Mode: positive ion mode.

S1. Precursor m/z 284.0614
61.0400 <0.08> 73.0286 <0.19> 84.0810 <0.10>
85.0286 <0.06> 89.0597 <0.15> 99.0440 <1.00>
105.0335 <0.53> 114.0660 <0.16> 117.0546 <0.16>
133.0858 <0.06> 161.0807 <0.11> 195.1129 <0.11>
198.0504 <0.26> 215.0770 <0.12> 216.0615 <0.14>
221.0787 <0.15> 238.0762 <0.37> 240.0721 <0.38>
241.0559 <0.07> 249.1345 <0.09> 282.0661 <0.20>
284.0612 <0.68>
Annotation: Precursor loses CO2 to 240.0721. Fragments with one fitting formula: 114.0660 C4H8N3O+, 73.0286 C3H5O2+. No confident formula. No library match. Retention 1.3 min.

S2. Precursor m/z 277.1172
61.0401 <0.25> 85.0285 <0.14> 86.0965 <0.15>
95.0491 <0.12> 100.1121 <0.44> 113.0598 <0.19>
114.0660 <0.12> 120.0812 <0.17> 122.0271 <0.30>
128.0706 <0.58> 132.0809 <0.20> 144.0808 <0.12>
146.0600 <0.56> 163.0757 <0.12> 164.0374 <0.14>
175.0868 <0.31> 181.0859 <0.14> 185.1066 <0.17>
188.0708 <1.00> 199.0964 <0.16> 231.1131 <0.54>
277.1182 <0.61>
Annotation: Best ion formula, uncertain: C14H17N2O4+. Confidence 0.83. Retention 1.2 min.
Peak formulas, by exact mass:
- 277.1182 = C14H17N2O4+ (precursor)
- 231.1131 = C13H15N2O2+ (loss of CH2O2)
- 199.0964 = C10H15O4+ (loss of C4H2N2)
- 188.0708 = C11H10NO2+ (loss of C3H7NO2)
- 185.1066 = C12H13N2+ (loss of C2H4O4)
- 181.0859 = C10H13O3+ (loss of C4H4N2O)
- 175.0868 = C10H11N2O+ (loss of C4H6O3)
- 163.0757 = C10H11O2+ (loss of C4H6N2O2)
- 146.0600 = C9H8NO+ (loss of C5H9NO3)
- 144.0808 = C10H10N+ (loss of C4H7NO4)
- 132.0809 = C9H10N+ (loss of C5H7NO4)
- 128.0706 = C6H10NO2+ (loss of C8H7NO2)
- 120.0812 = C8H10N+ (loss of C6H7NO4)
- 113.0598 = C6H9O2+ (loss of C8H8N2O2)
- 95.0491 = C6H7O+ (loss of C8H10N2O3)
- 86.0965 = C5H12N+ (loss of C9H5NO4)
- 85.0285 = C4H5O2+ (loss of C10H12N2O2)

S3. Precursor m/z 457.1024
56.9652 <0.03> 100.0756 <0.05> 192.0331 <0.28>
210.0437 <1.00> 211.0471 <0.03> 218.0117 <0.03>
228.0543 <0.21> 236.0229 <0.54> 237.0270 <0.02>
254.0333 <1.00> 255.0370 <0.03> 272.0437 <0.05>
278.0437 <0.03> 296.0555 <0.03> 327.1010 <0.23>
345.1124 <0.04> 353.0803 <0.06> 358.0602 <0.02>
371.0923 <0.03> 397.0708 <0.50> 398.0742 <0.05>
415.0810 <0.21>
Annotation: Fragments with one fitting formula: 100.0756 C5H10NO+. Ranked ion formulas (unconfirmed): C17H21N4O9S+ 0.19. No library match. Retention 1.3 min.

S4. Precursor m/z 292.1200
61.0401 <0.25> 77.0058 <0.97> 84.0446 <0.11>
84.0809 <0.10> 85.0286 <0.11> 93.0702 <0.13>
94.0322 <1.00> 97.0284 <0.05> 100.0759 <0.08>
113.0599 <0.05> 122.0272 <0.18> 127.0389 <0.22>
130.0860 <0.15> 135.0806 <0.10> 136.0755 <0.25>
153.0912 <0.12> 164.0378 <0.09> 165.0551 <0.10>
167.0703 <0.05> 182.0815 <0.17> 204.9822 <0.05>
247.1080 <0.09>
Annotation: Fragments with one fitting formula: 135.0806 C9H11O+, 127.0389 C6H7O3+, 100.0759 C5H10NO+, 97.0284 C5H5O2+, 93.0702 C7H9+, 85.0286 C4H5O2+, 84.0809 C5H10N+, 84.0446 C4H6NO+. Ranked ion formulas (unconfirmed): C12H22NO5S+ 0.33. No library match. Retention 1.2 min.

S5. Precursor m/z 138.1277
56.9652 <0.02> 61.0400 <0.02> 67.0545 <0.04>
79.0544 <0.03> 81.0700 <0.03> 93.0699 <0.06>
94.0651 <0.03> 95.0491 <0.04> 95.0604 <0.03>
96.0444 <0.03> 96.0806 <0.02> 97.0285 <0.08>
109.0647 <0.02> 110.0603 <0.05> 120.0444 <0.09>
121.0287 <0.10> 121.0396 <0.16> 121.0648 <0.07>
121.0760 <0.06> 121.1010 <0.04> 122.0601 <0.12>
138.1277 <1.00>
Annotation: Best ion formula, uncertain: C9H16N+. Retention 1.1 min.

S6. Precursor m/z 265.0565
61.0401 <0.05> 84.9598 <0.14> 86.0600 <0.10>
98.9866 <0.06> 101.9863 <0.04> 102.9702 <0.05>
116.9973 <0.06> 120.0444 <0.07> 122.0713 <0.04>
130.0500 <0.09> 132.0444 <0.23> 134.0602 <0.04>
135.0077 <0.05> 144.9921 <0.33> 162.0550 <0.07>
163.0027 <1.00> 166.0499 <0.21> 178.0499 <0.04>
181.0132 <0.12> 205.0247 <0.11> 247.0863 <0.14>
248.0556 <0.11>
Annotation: Fragments with one fitting formula: 86.0600 C4H8NO+. No confident formula. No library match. Retention 1.1 min.

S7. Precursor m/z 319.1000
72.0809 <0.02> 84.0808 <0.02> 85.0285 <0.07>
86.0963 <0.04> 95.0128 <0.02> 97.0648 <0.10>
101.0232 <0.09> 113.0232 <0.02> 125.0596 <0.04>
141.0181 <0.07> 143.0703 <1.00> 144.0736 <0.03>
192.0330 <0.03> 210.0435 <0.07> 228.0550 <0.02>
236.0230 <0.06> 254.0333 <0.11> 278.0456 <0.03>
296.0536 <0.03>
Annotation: Best ion formula, uncertain: C13H19O9+. Confidence 0.59. Retention 1.2 min.
Peak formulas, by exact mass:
- 143.0703 = C7H11O3+ (loss of C6H8O6)
- 141.0181 = C6H5O4+ (loss of C7H14O5)
- 125.0596 = C7H9O2+ (loss of C6H10O7)
- 101.0232 = C4H5O3+
- 97.0648 = C6H9O+
- 85.0285 = C4H5O2+

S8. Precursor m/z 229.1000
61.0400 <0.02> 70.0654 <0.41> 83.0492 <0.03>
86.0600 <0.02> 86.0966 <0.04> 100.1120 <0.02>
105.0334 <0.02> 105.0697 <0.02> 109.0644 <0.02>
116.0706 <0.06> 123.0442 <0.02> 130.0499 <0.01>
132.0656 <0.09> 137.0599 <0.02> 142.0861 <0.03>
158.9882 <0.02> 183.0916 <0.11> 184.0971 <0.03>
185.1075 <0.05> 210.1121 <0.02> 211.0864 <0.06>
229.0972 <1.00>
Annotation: Fragments with one fitting formula: 116.0706 C5H10NO2+, 105.0697 C8H9+, 86.0966 C5H12N+, 83.0492 C5H7O+, 70.0654 C4H8N+. Possible markers: 70.0654 (proline immonium). Ranked ion formulas (unconfirmed): C10H17N2O2S+ 0.49. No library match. Retention 1.3 min.

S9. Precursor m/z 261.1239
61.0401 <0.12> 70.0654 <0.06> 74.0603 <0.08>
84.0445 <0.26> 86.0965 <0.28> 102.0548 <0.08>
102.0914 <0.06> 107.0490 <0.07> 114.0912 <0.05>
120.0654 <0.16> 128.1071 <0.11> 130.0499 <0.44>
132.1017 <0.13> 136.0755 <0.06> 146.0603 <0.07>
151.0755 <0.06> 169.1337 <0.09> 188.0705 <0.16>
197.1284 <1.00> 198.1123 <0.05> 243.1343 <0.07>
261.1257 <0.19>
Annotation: Fragments with one fitting formula: 136.0755 C8H10NO+, 130.0499 C5H8NO3+, 128.1071 C7H14NO+, 114.0912 C6H12NO+, 102.0914 C5H12NO+, 102.0548 C4H8NO2+, 86.0965 C5H12N+, 84.0445 C4H6NO+, 74.0603 C3H8NO+, 70.0654 C4H8N+. Possible markers: 86.0965 (leucine or isoleucine immonium), 84.0445 (glutamate or glutamine fragment). Ranked ion formulas (unconfirmed): C14H17N2O3+ 0.41. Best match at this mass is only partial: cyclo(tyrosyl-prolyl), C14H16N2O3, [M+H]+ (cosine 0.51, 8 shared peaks). Retention 1.2 min.

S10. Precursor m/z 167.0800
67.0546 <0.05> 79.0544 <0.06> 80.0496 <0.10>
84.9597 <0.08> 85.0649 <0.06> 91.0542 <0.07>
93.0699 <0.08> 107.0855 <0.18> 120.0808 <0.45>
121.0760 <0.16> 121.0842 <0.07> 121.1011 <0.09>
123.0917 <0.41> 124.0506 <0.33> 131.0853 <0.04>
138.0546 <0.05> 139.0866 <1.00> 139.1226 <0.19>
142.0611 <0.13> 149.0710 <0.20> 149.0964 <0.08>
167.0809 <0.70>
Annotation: Fragments with one fitting formula: 139.0866 C7H11N2O+, 124.0506 C5H6N3O+, 123.0917 C7H11N2+, 121.0760 C7H9N2+, 120.0808 C8H10N+, 93.0699 C7H9+, 91.0542 C7H7+, 85.0649 C5H9O+, 80.0496 C5H6N+, 79.0544 C6H7+. Possible markers: 120.0808 (phenylalanine immonium). No confident formula. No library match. Retention 1.1 min.

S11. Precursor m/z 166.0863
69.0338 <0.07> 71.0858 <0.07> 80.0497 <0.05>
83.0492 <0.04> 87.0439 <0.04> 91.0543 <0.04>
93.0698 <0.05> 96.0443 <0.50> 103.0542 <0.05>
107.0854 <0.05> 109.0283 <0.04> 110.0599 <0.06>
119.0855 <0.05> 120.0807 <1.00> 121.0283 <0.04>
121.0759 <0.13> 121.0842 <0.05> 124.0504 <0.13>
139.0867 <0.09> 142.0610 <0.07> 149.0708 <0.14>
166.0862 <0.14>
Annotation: Ion formula C9H12NO2+; adduct and structure open. Confidence 1.00. Retention 1.3 min.
Ranked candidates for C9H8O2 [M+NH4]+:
- Cinnamic acid, O=C(O)C=Cc1ccccc1: 0.22
- not listed: 0.78
Peak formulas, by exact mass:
- 166.0862 = C9H12NO2+ (precursor)
- 120.0807 = C8H10N+ (loss of CH2O2)
- 110.0599 = C6H8NO+ (loss of C3H4O)
- 107.0854 = C8H11+ (loss of CHNO2)
- 103.0542 = C8H7+ (loss of CH5NO2)
- 96.0443 = C5H6NO+ (loss of C4H6O)
- 93.0698 = C7H9+ (loss of C2H3NO2)
- 91.0543 = C7H7+ (loss of C2H5NO2)
- 87.0439 = C4H7O2+ (loss of C5H5N)
- 80.0497 = C5H6N+ (loss of C4H6O2)
- 69.0338 = C4H5O+ (loss of C5H7NO)

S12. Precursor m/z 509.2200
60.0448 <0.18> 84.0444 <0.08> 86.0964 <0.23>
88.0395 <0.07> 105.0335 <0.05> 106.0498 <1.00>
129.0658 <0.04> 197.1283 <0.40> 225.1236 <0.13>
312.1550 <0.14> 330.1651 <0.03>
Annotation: Fragments with one fitting formula: 106.0498 C3H8NO3+, 88.0395 C3H6NO2+, 86.0964 C5H12N+, 84.0444 C4H6NO+, 60.0448 C2H6NO+. Possible markers: 86.0964 (leucine or isoleucine immonium). No confident formula. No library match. Retention 1.2 min.

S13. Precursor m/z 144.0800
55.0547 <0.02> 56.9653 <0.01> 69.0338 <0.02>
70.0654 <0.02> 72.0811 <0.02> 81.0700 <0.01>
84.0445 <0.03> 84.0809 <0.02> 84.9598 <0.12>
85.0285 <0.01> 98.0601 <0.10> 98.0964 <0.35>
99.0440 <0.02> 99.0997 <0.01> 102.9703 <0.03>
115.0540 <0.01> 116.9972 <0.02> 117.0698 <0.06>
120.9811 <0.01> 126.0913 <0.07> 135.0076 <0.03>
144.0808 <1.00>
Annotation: Best ion formula, uncertain: C10H10N+. Retention 1.2 min.

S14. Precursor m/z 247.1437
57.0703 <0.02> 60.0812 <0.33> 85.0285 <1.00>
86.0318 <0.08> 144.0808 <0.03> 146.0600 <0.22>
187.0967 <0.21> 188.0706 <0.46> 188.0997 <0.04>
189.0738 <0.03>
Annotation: Likely Hypaphorine, C[N+](C)(C)C(Cc1c[nH]c2ccccc12)C(=O)O (C14H19N2O2, [M]+). Confidence 0.86. Retention 1.2 min.
Ranked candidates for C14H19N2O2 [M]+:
- Hypaphorine, C[N+](C)(C)C(Cc1c[nH]c2ccccc12)C(=O)O: 0.86
- not listed: 0.14
Peak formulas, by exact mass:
- 188.0706 = C11H10NO2+ from *C(Cc1c[nH]c2ccccc12)C(=O)O
- 146.0600 = C9H8NO+ (loss of C5H11NO)
- 85.0285 = C4H5O2+ (loss of C10H14N2)
- 60.0812 = C3H10N+ protonated trimethylamine

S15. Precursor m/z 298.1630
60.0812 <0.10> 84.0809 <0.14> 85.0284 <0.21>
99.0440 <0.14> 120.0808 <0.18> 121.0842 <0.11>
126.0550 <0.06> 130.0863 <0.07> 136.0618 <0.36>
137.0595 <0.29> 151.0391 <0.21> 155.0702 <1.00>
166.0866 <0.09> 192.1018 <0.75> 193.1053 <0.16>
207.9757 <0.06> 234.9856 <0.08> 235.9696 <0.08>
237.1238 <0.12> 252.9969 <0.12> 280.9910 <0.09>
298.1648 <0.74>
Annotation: Best ion formula, uncertain: C15H24NO5+. This scan alone may not settle the call. Confidence 0.78. Retention 1.2 min.
Peak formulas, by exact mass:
- 298.1648 = C15H24NO5+ (precursor)
- 192.1018 = C11H14NO2+ (loss of C4H10O3)
- 166.0866 = C9H12NO2+ (loss of C6H12O3)
- 155.0702 = C8H11O3+ (loss of C7H13NO2)
- 151.0391 = C8H7O3+ (loss of C7H17NO2)
- 137.0595 = C8H9O2+ (loss of C7H15NO3)
- 130.0863 = C6H12NO2+ (loss of C9H12O3)
- 126.0550 = C6H8NO2+ (loss of C9H16O3)
- 120.0808 = C8H10N+ (loss of C7H14O5)
- 99.0440 = C5H7O2+ (loss of C10H17NO3)
- 85.0284 = C4H5O2+
- 84.0809 = C5H10N+
- 60.0812 = C3H10N+

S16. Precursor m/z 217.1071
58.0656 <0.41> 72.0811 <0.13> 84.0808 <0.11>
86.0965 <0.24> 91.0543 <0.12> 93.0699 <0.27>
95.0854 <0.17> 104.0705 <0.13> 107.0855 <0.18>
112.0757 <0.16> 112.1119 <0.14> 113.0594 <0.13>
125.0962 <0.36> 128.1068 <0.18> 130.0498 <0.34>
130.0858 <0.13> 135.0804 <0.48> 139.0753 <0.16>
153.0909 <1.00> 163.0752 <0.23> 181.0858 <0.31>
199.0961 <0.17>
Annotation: Precursor loses H2O to 199.0961, 2 H2O to 181.0858, 3 H2O to 163.0752, CH2O2 + H2O to 153.0909. Fragments with one fitting formula: 125.0962 C8H13O+, 112.1119 C7H14N+, 112.0757 C6H10NO+, 107.0855 C8H11+, 95.0854 C7H11+, 93.0699 C7H9+, 86.0965 C5H12N+, 84.0808 C5H10N+, 72.0811 C4H10N+, 58.0656 C3H8N+. Possible markers: 86.0965 (leucine or isoleucine immonium). No confident formula. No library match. Retention 1.3 min.

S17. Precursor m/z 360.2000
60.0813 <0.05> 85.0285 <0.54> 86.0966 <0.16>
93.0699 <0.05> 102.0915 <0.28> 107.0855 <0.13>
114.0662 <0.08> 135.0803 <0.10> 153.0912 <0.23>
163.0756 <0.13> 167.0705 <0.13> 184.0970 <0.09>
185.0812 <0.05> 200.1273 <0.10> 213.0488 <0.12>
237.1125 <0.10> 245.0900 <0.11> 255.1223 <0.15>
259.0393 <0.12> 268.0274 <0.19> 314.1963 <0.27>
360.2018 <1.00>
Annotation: A weak lead: CAR 10:2;O3, C17H29NO7, [M+H]+. Confidence 0.54. Retention 1.2 min.
Peak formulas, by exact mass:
- 360.2018 = C17H30NO7+ (precursor)
- 314.1963 = C16H28NO5+ (loss of CH2O2)
- 255.1223 = C13H19O5+ (loss of C4H11NO2)
- 245.0900 = C10H15NO6+•
- 200.1273 = C10H18NO3+ (loss of C7H12O4)
- 185.0812 = C9H13O4+ (loss of C8H17NO3)
- 184.0970 = C9H14NO3+ (loss of C8H16O4)
- 167.0705 = C9H11O3+ (loss of C8H19NO4)
- 163.0756 = C10H11O2+ (loss of C7H19NO5)
- 153.0912 = C9H13O2+
- 135.0803 = C9H11O+
- 107.0855 = C8H11+
- 102.0915 = C5H12NO+
- 93.0699 = C7H9+
- 86.0966 = C5H12N+
- 85.0285 = C4H5O2+
- 60.0813 = C3H10N+

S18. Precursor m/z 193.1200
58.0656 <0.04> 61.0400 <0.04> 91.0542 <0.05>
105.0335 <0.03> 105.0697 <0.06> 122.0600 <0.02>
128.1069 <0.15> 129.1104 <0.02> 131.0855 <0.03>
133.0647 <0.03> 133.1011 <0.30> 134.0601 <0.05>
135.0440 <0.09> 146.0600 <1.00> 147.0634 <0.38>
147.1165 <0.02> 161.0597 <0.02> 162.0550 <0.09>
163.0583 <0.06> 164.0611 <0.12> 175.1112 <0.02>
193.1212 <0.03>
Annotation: Fragments with one fitting formula: 128.1069 C7H14NO+. No confident formula. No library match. Retention 1.3 min.

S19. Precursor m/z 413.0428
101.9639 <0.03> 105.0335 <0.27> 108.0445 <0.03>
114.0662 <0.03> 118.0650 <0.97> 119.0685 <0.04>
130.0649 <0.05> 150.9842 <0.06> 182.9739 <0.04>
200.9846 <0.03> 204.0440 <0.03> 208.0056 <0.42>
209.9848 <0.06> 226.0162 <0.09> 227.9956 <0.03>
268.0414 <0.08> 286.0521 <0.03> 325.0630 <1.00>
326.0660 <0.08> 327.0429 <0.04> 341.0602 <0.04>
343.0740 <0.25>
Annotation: Likely iron adduct ion: FeC18H17N2O6+. Confidence 0.65. Retention 1.3 min.

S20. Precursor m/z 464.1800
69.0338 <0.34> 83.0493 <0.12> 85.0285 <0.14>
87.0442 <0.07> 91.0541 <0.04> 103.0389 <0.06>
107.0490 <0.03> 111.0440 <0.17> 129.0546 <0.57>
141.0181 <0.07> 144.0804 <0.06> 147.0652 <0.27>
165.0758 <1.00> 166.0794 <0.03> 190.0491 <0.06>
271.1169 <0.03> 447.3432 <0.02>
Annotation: Fragments with one fitting formula: 144.0804 C10H10N+, 129.0546 C6H9O3+, 111.0440 C6H7O2+, 103.0389 C4H7O3+, 87.0442 C4H7O2+, 85.0285 C4H5O2+, 83.0493 C5H7O+, 69.0338 C4H5O+. No confident formula. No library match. Retention 1.3 min.

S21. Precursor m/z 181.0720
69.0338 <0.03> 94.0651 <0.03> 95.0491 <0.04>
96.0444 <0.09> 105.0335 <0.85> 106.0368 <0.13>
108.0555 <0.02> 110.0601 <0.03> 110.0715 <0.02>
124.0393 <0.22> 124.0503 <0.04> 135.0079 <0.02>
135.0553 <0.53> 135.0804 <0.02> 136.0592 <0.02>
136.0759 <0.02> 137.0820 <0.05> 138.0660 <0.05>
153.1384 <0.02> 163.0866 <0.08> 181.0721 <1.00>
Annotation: Ion formula C7H9N4O2+; adduct and structure open. Retention 1.2 min.

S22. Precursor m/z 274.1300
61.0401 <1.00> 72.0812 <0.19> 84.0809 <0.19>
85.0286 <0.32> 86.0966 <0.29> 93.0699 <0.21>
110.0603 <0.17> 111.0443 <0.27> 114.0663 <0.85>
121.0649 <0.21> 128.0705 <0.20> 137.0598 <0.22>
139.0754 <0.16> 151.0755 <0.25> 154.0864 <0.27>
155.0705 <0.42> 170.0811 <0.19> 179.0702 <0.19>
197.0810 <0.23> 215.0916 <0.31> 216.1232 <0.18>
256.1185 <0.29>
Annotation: Precursor loses H2O to 256.1185. Fragments with one fitting formula: 155.0705 C8H11O3+, 154.0864 C8H12NO2+, 128.0705 C6H10NO2+, 121.0649 C8H9O+, 111.0443 C6H7O2+, 110.0603 C6H8NO+, 93.0699 C7H9+, 86.0966 C5H12N+, 85.0286 C4H5O2+, 84.0809 C5H10N+, 72.0812 C4H10N+. Possible markers: 86.0966 (leucine or isoleucine immonium), 84.0809 (lysine or pipecolate immonium). No confident formula. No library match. Retention 1.2 min.

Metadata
Organism: Homo sapiens
Mass spectrometer: Q Exactive
Preparation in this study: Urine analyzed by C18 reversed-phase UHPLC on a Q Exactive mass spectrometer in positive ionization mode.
Sample metadata: clinical group: healthy; method: C18 RP-UHPLC positive mode, Q Exactive; material: urine
Dataset: SEED Grants - - Urine
Accession: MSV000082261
